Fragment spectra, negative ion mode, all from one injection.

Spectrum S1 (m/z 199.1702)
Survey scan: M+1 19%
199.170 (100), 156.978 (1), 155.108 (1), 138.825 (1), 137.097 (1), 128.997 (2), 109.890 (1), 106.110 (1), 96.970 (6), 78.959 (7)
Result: Main product ions: 155.108 C9H15O2-, 137.097 C9H13O-. Ion formula probably C12H23O2-. Retention 9.5 min. Energy setting: 40.

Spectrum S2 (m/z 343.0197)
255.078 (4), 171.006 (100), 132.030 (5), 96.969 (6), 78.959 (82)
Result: Ion formula probably C6H17O12P2-. (p = 0.86). Retention 9.5 min. Energy setting: 40.

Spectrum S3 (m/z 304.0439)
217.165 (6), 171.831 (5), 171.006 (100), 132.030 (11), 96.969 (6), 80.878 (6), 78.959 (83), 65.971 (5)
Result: Ion C7H15NO10P-, likely [M+HCOO]- of C6H14NO8P; structure open. This ion alone may not settle the call. (p = 0.81). Retention 9.5 min. Energy setting: 40.

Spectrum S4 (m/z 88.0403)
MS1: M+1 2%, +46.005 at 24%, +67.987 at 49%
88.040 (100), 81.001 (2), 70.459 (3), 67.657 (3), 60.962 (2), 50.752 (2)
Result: The ion is C3H6NO2-. Possibly formed in the source. Retention 9.5 min. Energy setting: 40.

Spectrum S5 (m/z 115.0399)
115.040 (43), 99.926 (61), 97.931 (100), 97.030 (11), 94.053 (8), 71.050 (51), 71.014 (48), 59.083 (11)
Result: Peaks explained: 97.030 C5H5O2-, 71.050 C4H7O-, 71.014 C3H3O2-. The ion is C5H7O3-. The spectrum may be mixed. Retention 9.5 min. Energy setting: 40.

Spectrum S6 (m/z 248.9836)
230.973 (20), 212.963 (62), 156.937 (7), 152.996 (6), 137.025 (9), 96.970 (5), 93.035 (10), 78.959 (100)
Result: Likely inorganic or metal-containing ion. (p = 0.80). Retention 9.5 min. Energy setting: 40.

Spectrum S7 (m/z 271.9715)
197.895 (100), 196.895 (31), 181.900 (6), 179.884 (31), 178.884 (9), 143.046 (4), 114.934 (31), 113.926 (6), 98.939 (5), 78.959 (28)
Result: Likely inorganic or metal-containing ion. (p = 0.65) The spectrum may be mixed. Retention 9.5 min. Energy setting: 40.

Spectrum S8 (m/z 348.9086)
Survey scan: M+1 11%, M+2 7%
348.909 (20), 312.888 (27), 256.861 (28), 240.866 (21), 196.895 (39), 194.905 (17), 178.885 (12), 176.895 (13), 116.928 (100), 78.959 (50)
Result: Likely inorganic or metal-containing ion. (p = 0.80). Retention 9.5 min. Energy setting: 40.

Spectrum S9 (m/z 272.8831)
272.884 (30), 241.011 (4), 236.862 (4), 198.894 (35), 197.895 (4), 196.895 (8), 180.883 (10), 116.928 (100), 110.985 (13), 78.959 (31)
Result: Likely inorganic or metal-containing ion. (p = 0.80) The spectrum may be mixed. Retention 9.5 min. Energy setting: 40.

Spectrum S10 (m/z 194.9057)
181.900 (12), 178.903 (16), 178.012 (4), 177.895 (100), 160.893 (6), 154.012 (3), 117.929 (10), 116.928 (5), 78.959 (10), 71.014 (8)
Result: Likely inorganic or metal-containing ion. (p = 0.80). Retention 9.5 min. Energy setting: 40.

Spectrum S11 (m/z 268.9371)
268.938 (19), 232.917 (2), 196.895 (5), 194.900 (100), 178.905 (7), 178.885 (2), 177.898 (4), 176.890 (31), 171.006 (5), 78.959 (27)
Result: Likely inorganic or metal-containing ion. (p = 0.80). Retention 9.5 min. Energy setting: 40.

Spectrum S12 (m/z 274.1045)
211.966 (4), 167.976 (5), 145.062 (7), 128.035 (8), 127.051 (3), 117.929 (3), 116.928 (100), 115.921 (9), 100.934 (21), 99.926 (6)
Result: Ion formula probably C10H16N3O6-. This ion alone may not settle the call. Much of the strong signal is not assigned to this ion. The spectrum may be mixed. Retention 9.5 min. Energy setting: 40.

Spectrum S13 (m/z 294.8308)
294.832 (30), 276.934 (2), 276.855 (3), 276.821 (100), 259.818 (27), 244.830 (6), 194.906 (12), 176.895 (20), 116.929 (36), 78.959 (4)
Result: Likely inorganic or metal-containing ion. (p = 0.80). Retention 9.5 min. Energy setting: 40.

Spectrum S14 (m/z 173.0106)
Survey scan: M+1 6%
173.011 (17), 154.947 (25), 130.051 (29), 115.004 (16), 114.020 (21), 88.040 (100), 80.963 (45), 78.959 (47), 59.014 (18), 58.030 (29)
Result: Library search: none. Formula: undetermined. By mass alone: 115.004 C4H3O4-, 59.014 C2H3O2-, 58.030 C2H4NO-. Retention 9.5 min. Energy setting: 40.

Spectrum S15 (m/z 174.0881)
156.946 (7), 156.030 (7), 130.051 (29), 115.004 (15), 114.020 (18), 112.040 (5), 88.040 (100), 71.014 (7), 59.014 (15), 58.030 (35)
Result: Fragments: 130.051 C5H8NO3-, 114.020 C4H4NO3-, 88.040 C3H6NO2-, 58.030 C2H4NO-. [M-H]- of C6H13N3O3, probably Citrulline, NC(=O)NCCCC(N)C(=O)O. Likely class: Carboxylic acids and derivatives. (p = 0.72) The spectrum may be mixed. Retention 9.5 min. Energy setting: 40.
Ranked candidates for C6H13N3O3 [M-H]-: Citrulline, NC(=O)NCCCC(N)C(=O)O (0.72); not listed (0.28)

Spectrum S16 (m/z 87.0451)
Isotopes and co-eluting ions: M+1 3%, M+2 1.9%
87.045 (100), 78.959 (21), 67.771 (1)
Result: The ion is C4H7O2-. This ion alone may not settle the call. Retention 9.5 min. Energy setting: 40.

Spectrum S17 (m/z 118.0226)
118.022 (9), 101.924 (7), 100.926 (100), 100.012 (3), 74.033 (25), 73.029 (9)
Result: The ion is C4H5O4-. The selected precursor is its M+1 isotope peak. The spectrum may be mixed. Retention 9.5 min. Energy setting: 40.

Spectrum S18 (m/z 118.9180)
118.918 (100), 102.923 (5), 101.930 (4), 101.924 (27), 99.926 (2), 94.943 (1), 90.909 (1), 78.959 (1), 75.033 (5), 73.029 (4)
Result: Likely inorganic or metal-containing ion. (p = 0.80) The spectrum may be mixed. Retention 9.5 min. Energy setting: 40.

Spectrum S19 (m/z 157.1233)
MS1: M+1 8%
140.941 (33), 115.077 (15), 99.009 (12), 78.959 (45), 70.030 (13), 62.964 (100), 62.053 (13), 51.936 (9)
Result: Ion C9H17O2-, likely [M-H]- of C9H18O2; structure open. Much of the strong signal is not assigned to this ion. Retention 9.6 min. Energy setting: 40.

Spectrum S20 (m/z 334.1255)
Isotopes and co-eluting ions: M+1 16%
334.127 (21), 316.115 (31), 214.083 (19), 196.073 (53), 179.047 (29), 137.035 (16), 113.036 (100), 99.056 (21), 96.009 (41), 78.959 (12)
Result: Tentatively Aspartylglycosamine, CC(=O)NC1C(NC(=O)CC(N)C(=O)O)OC(CO)C(O)C1O (C12H21N3O8, [M-H]-). (p = 0.53). Retention 9.6 min. Energy setting: 40.
Ranked candidates for C12H21N3O8 [M-H]-: Aspartylglycosamine, CC(=O)NC1C(NC(=O)CC(N)C(=O)O)OC(CO)C(O)C1O (0.53); CC(=O)NC1C(O)C(O)C(CO)OC1C(C(N)=O)C(N)C(=O)O (0.10); CC(=O)C1(NC(=O)CC(N)C(=O)O)OC(CO)C(O)C(O)C1N (0.08); not listed (0.29)

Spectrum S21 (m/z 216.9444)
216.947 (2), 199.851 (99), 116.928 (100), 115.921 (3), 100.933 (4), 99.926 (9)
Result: Likely inorganic or metal-containing ion. (p = 0.80) The spectrum may be mixed. Retention 9.6 min. Energy setting: 40.

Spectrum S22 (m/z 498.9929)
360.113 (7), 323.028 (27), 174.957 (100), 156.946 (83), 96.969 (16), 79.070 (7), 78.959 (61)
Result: Likely inorganic or metal-containing ion. (p = 0.80). Retention 9.6 min. Energy setting: 40.

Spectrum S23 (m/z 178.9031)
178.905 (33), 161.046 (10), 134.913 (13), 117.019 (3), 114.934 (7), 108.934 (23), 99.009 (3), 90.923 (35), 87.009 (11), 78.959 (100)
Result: Likely inorganic or metal-containing ion. This scan alone may not settle the call. (p = 0.78) The spectrum may be mixed. Retention 9.6 min. Energy setting: 40.

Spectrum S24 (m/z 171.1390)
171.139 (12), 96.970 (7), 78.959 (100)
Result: Ion C10H19O2-, likely [M-H]- of C10H20O2; structure open. Much of the strong signal is not assigned to this ion. The spectrum may be mixed. Retention 9.6 min. Energy setting: 40.

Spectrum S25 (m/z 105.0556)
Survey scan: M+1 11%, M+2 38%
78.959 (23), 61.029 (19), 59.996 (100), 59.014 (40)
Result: The ion is C4H9O3-. Much of the strong signal is not assigned to this ion. Retention 9.6 min. Energy setting: 40.

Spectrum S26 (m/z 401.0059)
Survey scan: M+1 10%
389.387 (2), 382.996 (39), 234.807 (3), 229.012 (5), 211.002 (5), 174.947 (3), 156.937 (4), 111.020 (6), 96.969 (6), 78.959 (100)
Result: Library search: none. Candidate ion formulas, none certain: C10H14N2O11PS- (score 0.18, explains 76%); C12H11N4O8P2- (score 0.10, explains 71%). Neutral losses: H2O to 382.996. By mass alone: 111.020 C4H3N2O2-. Retention 9.6 min. Energy setting: 40.

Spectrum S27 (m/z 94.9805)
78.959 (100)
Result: Likely inorganic or metal-containing ion. This scan alone may not settle the call. (p = 0.78). Retention 9.6 min. Energy setting: 40.

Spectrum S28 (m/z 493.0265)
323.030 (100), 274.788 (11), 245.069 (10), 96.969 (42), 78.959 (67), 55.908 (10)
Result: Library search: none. Candidate ion formulas, none certain: C12H19N2O15P2- (score 0.17, explains 81%). Retention 9.6 min. Energy setting: 40.

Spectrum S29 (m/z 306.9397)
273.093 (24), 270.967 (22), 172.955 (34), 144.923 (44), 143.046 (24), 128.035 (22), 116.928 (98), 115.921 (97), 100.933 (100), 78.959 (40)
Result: Likely inorganic or metal-containing ion. (p = 0.80). Retention 9.6 min. Energy setting: 40.

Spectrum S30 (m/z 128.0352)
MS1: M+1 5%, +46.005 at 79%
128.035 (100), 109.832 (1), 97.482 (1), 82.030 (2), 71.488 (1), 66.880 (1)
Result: The ion is C5H6NO3-. This scan alone may not settle the call. Retention 9.6 min. Energy setting: 40.

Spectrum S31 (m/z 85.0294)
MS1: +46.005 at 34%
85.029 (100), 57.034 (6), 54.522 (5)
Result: Ion C4H5O2-, likely [M-H]- of C4H6O2; structure open. This scan alone may not settle the call. (p = 0.78). Retention 9.6 min. Energy setting: 40.
Ranked candidates for C4H6O2 [M-H]-: Methacrylic acid, C=C(C)C(=O)O (0.31); Crotonic acid, CC=CC(=O)O (0.04); 2-methylidenecyclopropane-1,1-diol, C=C1CC1(O)O (0.04); 3-hydroxybut-3-en-2-one, C=C(O)C(C)=O (0.03); not listed (0.58)

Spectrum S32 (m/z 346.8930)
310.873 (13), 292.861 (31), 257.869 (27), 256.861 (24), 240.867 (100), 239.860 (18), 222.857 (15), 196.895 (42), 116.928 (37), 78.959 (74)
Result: Likely inorganic or metal-containing ion. (p = 0.80). Retention 9.6 min. Energy setting: 40.

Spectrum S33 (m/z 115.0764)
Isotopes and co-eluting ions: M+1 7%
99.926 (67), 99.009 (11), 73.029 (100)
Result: The ion is C6H11O2-. (p = 1.00). Retention 9.6 min. Energy setting: 40.

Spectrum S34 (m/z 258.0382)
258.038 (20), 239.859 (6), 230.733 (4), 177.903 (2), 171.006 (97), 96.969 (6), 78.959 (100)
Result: Tentatively glycero-3-phosphoserine, NC(COP(=O)(O)OCC(O)CO)C(=O)O (C6H14NO8P, [M-H]-). Likely class: Glycerophospholipids. (p = 0.64). Retention 9.6 min. Energy setting: 40.
Ranked candidates for C6H14NO8P [M-H]-: glycero-3-phosphoserine, NC(COP(=O)(O)OCC(O)CO)C(=O)O (0.64); NC(COP(=O)(O)OC(CO)CO)C(=O)O (0.05); not listed (0.31)

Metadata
Instrument: Thermo Q Exactive HF-X Orbitrap
Run type: pooled QC
Method: data-dependent MS/MS, negative mode
Sample: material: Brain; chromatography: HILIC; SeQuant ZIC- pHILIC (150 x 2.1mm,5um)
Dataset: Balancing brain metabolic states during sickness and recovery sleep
